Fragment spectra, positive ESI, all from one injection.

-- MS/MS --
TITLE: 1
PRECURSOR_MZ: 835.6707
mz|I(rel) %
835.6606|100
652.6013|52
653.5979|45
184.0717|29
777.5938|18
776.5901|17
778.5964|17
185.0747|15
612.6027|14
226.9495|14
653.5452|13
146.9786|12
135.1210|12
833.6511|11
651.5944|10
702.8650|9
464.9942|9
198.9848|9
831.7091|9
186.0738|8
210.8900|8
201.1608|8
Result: Mass differences fit C3H9N to 776.5901. Ion formula probably C47H93N2NaO6P+. Estimated probability 0.57. tR 13.1 min.

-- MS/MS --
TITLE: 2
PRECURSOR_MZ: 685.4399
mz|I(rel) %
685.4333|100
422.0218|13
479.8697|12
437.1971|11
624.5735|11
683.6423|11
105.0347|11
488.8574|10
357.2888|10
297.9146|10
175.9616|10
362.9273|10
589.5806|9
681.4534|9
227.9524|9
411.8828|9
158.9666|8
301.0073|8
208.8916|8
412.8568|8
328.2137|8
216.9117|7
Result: Ion formula C42H63NaO4P+; adduct and structure open. This ion alone may not settle the call. tR 13.6 min.

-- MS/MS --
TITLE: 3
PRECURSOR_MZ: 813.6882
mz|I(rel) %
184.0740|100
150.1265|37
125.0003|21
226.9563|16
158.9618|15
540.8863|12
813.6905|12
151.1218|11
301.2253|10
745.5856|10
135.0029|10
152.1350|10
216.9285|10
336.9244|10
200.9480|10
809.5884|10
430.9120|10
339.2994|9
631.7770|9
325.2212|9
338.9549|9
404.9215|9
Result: Ion formula probably C47H94N2O6P+. Estimated probability 0.64. tR 13.8 min.

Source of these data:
Species: Actinomyces naeslundii
Acquired on: maXis
Study design: Oral bacterial isolate Actinomyces naeslundii was grown anaerobically in SHI medium and sampled at several time points to profile secreted peptidic small molecules by LC-MS/MS. The design compares extracts at different growth times, with two replicates each.
Sample metadata: time: 5 h; medium: SHI medium; material: bacterial culture extract
Data set: Actinomyces naeslundi oral isolate
Repository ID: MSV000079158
